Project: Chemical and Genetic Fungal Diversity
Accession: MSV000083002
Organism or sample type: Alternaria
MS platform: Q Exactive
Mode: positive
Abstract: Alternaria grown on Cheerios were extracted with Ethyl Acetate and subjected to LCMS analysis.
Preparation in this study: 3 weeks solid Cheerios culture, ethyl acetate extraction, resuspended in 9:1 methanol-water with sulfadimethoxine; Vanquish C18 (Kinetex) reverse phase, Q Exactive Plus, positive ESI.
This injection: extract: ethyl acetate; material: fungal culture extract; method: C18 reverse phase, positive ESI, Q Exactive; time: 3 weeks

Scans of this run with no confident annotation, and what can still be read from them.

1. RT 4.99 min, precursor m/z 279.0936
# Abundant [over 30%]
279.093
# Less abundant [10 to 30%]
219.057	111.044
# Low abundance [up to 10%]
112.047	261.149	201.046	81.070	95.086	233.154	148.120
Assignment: Best ion formula, uncertain: C18H16OP+. A better scan would help confirm this.

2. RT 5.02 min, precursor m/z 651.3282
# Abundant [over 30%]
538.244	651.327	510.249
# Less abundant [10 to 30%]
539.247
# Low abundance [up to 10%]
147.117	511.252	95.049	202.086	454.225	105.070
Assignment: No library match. No formula scored well. Fragments with one fitting formula: 147.117 C11H15+, 105.070 C8H9+, 95.049 C6H7O+.

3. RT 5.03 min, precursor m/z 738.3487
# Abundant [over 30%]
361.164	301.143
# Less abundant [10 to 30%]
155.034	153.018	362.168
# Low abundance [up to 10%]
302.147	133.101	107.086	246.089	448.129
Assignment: Best ion formula, uncertain: C40H52NO12+. Another ion of the same compound would help confirm this.
Annotated peaks: 107.086 C8H11+; 133.101 C10H13+; 153.018 C7H5O4+; 155.034 C7H7O4+; 301.143 C18H21O4+; 361.164 C20H25O6+

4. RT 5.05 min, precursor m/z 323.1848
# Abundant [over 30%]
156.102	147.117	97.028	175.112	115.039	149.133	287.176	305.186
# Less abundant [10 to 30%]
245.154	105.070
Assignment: Best ion formula, uncertain: C18H27O5+. A better scan would help confirm this.
Annotated peaks: 97.028 C5H5O2+; 105.070 C8H9+; 115.039 C5H7O3+; 147.117 C11H15+; 149.133 C11H17+; 175.112 C12H15O+; 245.154 C16H21O2+

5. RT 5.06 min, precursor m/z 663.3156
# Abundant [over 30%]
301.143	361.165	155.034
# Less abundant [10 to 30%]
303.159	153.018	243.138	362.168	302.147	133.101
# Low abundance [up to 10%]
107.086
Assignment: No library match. No formula scored well. Fragments with one fitting formula: 155.034 C7H7O4+, 133.101 C10H13+, 107.086 C8H11+.

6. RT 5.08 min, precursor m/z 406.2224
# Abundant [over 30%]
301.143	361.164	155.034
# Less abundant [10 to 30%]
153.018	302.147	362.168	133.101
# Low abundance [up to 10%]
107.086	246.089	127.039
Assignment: Best ion formula, uncertain: C22H32NO6+.
Annotated peaks: 107.086 C8H11+; 127.039 C6H7O3+; 133.101 C10H13+; 153.018 C7H5O4+; 155.034 C7H7O4+; 301.143 C18H21O4+; 361.164 C20H25O6+

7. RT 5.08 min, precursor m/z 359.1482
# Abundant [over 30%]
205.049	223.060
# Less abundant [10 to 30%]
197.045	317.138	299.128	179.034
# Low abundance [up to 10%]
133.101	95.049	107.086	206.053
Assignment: Best ion formula, uncertain: C20H23O6+. A better scan would help confirm this.
Annotated peaks: 95.049 C6H7O+; 107.086 C8H11+; 133.101 C10H13+; 179.034 C9H7O4+; 197.045 C9H9O5+; 205.049 C11H9O4+; 223.060 C11H11O5+; 299.128 C18H19O4+; 317.138 C18H21O5+

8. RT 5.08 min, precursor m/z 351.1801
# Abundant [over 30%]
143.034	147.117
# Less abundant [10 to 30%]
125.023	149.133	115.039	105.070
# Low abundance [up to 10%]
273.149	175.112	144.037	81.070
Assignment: Likely formula C19H26O6 ([M+H]+, ion C19H27O6+).
Annotated peaks: 105.070 C8H9+; 115.039 C5H7O3+; 125.023 C6H5O3+; 143.034 C6H7O4+; 147.117 C11H15+; 149.133 C11H17+; 175.112 C12H15O+; 273.149 C17H21O3+

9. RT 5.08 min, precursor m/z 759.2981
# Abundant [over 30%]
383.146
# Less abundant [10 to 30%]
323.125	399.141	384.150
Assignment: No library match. Formula candidates: C35H52O16P+, score 0.25.

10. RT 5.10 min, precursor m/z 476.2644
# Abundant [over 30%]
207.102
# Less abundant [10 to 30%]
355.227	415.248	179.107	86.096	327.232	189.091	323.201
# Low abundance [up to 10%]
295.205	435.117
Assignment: Best ion formula, uncertain: C26H38NO7+.
Annotated peaks: 179.107 C11H15O2+; 189.091 C12H13O2+; 207.102 C12H15O3+; 295.205 C21H27O+; 323.201 C22H27O2+; 327.232 C22H31O2+; 355.227 C23H31O3+; 415.248 C25H35O5+

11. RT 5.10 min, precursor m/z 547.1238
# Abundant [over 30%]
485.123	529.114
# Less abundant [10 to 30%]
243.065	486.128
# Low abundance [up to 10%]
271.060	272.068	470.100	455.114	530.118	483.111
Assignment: Likely formula C29H22O11 ([M+H]+, ion C29H23O11+).
Annotated peaks: 243.065 C14H11O4+; 271.060 C15H11O5+; 455.114 C27H19O7+; 485.123 C28H21O8+; 529.114 C29H21O10+

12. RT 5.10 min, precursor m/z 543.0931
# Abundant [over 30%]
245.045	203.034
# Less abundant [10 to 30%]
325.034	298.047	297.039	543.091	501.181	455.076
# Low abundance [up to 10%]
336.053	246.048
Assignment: Likely formula C29H18O11 ([M+H]+, ion C29H19O11+).
Annotated peaks: 203.034 C11H7O4+; 245.045 C13H9O5+; 297.039 C16H9O6+; 298.047 C16H10O6+•; 325.034 C17H9O7+; 455.076 C26H15O8+; 543.091 C29H19O11+ (precursor)

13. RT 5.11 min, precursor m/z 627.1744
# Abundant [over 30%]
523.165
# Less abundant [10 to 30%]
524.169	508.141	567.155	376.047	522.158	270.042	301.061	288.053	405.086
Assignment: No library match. No formula scored well. Losses from the precursor: C2H4O2 to 567.155.

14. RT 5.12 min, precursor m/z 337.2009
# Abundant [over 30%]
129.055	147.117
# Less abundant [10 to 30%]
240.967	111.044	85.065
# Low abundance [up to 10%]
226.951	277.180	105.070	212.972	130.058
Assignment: Best ion formula, uncertain: C19H29O5+.
Annotated peaks: 85.065 C5H9O+; 105.070 C8H9+; 111.044 C6H7O2+; 129.055 C6H9O3+; 147.117 C11H15+; 277.180 C17H25O3+

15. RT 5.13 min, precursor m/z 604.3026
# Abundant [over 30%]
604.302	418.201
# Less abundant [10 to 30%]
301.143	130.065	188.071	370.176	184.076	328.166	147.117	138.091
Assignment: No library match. Formula candidates: C34H42N3O7+, score 0.22. Fragments with one fitting formula: 147.117 C11H15+, 138.091 C8H12NO+, 130.065 C9H8N+. Commonly read as 130.065 (indole methylene), though other structures fit.

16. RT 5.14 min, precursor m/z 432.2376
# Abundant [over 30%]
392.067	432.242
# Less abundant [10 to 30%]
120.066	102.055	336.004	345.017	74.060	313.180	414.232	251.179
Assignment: Best ion formula, uncertain: C24H34NO6+.

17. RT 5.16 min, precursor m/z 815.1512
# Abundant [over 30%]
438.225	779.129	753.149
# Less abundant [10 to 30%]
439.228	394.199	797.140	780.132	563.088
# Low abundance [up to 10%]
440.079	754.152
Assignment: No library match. No formula scored well. Losses from the precursor: H2O to 797.140, 2 H2O to 779.129.

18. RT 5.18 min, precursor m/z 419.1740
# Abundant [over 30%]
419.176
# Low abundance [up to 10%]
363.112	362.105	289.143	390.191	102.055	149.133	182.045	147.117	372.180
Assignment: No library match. No formula scored well. Losses from the precursor: C4H8 to 363.112. Fragments with one fitting formula: 149.133 C11H17+, 147.117 C11H15+, 102.055 C4H8NO2+.

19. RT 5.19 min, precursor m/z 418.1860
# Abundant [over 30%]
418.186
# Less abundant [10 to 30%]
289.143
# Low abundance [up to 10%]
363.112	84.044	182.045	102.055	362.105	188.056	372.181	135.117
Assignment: Likely formula C22H27NO7 ([M+H]+, ion C22H28NO7+).
Annotated peaks: 84.044 C4H6NO+; 102.055 C4H8NO2+; 135.117 C10H15+; 182.045 C8H8NO4+; 188.056 C7H10NO5+; 289.143 C17H21O4+; 372.181 C21H26NO5+; 418.186 C22H28NO7+ (precursor)

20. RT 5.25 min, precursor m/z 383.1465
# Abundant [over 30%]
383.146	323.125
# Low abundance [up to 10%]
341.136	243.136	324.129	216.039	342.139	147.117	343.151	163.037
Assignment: Likely formula C20H24O6 ([M+Na]+, ion C20H24NaO6+).
Annotated peaks: 147.117 C11H15+; 243.136 C14H20NaO2+; 323.125 C18H20NaO4+; 341.136 C18H22NaO5+; 383.146 C20H24NaO6+ (precursor)

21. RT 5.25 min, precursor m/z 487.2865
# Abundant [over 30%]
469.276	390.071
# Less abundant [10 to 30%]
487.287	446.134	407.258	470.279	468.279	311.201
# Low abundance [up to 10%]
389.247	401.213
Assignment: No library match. No formula scored well. Losses from the precursor: H2O to 469.276.

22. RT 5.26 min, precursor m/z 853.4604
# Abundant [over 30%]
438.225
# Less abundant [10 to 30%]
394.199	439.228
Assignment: Best ion formula, uncertain: C48H66N2NaO10+. Another ion of the same compound would help confirm this.
Annotated peaks: 394.199 C22H29NNaO4+; 438.225 C24H33NNaO5+

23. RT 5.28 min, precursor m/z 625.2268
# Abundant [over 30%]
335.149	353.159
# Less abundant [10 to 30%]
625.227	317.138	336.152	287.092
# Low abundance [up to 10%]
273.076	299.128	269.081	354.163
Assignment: Best ion formula, uncertain: C33H37O12+. A better scan would help confirm this.
Annotated peaks: 269.081 C16H13O4+; 273.076 C15H13O5+; 287.092 C16H15O5+; 299.128 C18H19O4+; 317.138 C18H21O5+; 335.149 C18H23O6+; 353.159 C18H25O7+; 625.227 C33H37O12+ (precursor)

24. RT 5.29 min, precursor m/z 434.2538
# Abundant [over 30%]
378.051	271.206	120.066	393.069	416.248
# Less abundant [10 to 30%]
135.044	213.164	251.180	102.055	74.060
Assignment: Likely formula C24H35NO6 ([M+H]+, ion C24H36NO6+).
Annotated peaks: 74.060 C3H8NO+; 102.055 C4H8NO2+; 120.066 C4H10NO3+; 135.044 C8H7O2+; 213.164 C16H21+; 251.180 C19H23+; 271.206 C19H27O+

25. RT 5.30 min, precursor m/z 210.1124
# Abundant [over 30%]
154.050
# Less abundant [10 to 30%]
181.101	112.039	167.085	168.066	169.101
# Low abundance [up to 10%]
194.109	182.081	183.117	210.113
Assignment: Likely formula C11H15NO3 ([M+H]+, ion C11H16NO3+).
Annotated peaks: 112.039 C5H6NO2+; 154.050 C7H8NO3+; 168.066 C8H10NO3+; 182.081 C9H12NO3+; 210.113 C11H16NO3+ (precursor)

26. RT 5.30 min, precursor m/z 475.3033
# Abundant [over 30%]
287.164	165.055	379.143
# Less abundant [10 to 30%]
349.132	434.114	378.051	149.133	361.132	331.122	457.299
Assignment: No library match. No formula scored well. Fragments with one fitting formula: 149.133 C11H17+.

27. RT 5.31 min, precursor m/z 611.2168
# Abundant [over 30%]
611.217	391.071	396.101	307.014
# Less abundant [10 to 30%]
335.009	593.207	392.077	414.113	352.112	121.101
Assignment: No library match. Formula candidates: C30H35N4O8S+, score 0.41. Losses from the precursor: H2O to 593.207. Fragments with one fitting formula: 121.101 C9H13+.

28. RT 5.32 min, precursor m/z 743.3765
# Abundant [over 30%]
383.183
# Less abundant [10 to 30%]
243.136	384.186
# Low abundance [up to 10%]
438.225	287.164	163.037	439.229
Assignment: Best ion formula, uncertain: C42H56NaO10+. Class: Naphthopyrans.
Annotated peaks: 163.037 C7H8NaO3+; 243.136 C14H20NaO2+; 287.164 C18H23O3+; 383.183 C21H28NaO5+

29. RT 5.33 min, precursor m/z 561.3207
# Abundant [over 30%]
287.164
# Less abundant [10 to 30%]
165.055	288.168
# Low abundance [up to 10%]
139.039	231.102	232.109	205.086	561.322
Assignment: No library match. Formula candidates: C35H45O6+, score 0.69; C27H49N2O8S+, score 0.24. Assuming C35H45O6+: main product ions: 287.164 C18H23O3+, 165.055 C9H9O3+.

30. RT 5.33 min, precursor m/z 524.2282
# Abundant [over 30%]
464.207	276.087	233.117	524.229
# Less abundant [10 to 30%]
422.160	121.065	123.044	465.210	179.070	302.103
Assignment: Likely formula C29H33NO8 ([M+H]+, ion C29H34NO8+).
Annotated peaks: 121.065 C8H9O+; 123.044 C7H7O2+; 179.070 C10H11O3+; 233.117 C14H17O3+; 276.087 C14H14NO5+; 302.103 C16H16NO5+; 422.160 C24H24NO6+; 464.207 C27H30NO6+; 524.229 C29H34NO8+ (precursor)
